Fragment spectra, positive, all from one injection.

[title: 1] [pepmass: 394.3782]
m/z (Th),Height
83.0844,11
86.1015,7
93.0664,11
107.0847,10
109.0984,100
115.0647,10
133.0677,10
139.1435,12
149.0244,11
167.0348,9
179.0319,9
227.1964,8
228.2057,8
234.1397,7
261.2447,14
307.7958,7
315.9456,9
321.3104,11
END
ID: Low-mass fragments fit 107.0847 C8H11+, 83.0844 C6H11+. No confident formula. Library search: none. Retention 8.4 min.

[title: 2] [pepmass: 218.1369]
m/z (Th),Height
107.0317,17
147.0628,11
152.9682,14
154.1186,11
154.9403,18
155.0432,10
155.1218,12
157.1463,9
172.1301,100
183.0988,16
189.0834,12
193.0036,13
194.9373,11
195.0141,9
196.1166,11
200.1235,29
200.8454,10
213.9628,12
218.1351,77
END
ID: Neutral losses: H2O + NH3 to 183.0988, CH2O2 to 172.1301. No confident formula. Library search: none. Retention 1.9 min.

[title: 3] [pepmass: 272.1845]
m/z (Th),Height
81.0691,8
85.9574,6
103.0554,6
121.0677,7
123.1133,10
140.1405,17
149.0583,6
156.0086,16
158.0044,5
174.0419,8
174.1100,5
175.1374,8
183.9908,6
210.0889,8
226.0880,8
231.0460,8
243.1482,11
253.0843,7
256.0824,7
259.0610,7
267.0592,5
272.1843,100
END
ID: Low-mass fragments fit 81.0691 C6H9+. No confident formula. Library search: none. Retention 2.4 min.

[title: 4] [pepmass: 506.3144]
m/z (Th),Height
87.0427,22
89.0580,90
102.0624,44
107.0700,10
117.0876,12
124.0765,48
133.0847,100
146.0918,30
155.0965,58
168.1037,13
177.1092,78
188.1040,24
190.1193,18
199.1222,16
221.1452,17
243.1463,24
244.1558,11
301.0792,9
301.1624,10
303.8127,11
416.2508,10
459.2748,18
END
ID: Low-mass fragments fit 146.0918 C5H12N3O2+, 107.0700 C4H11O3+. No confident formula. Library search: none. Retention 3.8 min.

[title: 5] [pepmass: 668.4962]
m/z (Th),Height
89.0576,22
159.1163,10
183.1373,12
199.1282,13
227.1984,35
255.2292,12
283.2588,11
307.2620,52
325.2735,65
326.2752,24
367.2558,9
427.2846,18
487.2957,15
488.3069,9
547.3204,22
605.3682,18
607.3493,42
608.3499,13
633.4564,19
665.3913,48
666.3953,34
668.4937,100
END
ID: Tentative composition C34H70NO11+. The call may need more than this one scan. Retention 6.7 min.

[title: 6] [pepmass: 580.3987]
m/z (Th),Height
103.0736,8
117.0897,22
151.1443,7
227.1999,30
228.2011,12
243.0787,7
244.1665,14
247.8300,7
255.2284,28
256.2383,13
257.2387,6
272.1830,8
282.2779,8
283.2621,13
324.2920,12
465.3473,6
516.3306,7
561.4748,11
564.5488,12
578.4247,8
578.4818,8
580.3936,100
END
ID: Tentative composition C29H59NO8P+. A better scan would help confirm this. Retention 9.1 min.

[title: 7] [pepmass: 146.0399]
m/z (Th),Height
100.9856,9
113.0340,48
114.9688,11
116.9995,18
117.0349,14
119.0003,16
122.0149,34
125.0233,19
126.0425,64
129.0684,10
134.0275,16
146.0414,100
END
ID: No confident formula. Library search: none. Retention 1.9 min.

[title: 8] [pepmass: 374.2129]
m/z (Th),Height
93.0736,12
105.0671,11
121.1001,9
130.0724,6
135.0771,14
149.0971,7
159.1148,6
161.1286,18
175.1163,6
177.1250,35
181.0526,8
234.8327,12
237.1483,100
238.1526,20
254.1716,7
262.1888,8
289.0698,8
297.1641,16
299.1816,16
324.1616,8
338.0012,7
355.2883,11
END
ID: Neutral losses: C2H5NO2 to 299.1816. Low-mass fragments fit 121.1001 C9H13+. No confident formula. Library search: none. Retention 4.6 min.

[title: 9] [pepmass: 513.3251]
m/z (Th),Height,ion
89.0576,14,
103.0753,4,
131.0597,3,
133.0855,14,
143.1058,100,C8H15O2+
144.1088,8,
166.0885,6,
177.1066,5,
180.0991,4,
187.1283,4,
215.1703,3,
275.1798,6,C21H23+
285.1547,4,C11H25O8+
297.1135,4,
303.1729,5,
371.2272,5,C16H35O9+
482.2162,3,
493.3206,3,
494.0660,4,
506.2947,4,
511.3357,4,
513.3264,6,C24H49O11+ (precursor)
END
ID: Tentative composition C24H49O11+. (p = 0.70). Retention 4.3 min.

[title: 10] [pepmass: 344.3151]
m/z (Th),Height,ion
81.0678,6,
102.0533,5,
123.1027,4,
145.0757,5,
145.0986,4,
173.0572,4,
212.2384,8,
227.1974,8,
254.2844,14,C17H36N+
266.2805,32,
267.2865,6,
283.2662,5,
284.2498,5,
284.2946,33,C18H38NO+
284.3543,8,
285.3008,7,
297.2763,5,
308.2943,17,C20H38NO+
326.3052,100,C20H40NO2+
327.1797,5,
327.3055,37,
344.3135,28,C20H42NO3+ (precursor)
END
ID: Likely formula C20H41NO3 ([M+H]+, ion C20H42NO3+). A better scan would help confirm this. (p = 0.81). Retention 6.5 min.

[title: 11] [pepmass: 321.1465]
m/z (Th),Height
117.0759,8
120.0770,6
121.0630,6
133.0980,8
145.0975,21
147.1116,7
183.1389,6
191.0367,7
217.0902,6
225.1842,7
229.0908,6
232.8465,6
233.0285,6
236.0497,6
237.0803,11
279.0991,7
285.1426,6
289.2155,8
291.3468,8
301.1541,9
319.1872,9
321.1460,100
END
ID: Neutral losses: C3H6 to 279.0991. Low-mass fragments fit 147.1116 C6H15N2O2+. No confident formula. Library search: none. Retention 4.5 min.

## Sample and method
Species: Homo sapiens
Mass spectrometer: maXis impact HD
Run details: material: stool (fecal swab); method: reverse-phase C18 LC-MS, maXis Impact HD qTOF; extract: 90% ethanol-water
Data set: American Gut Phase 1 - Metabolomics
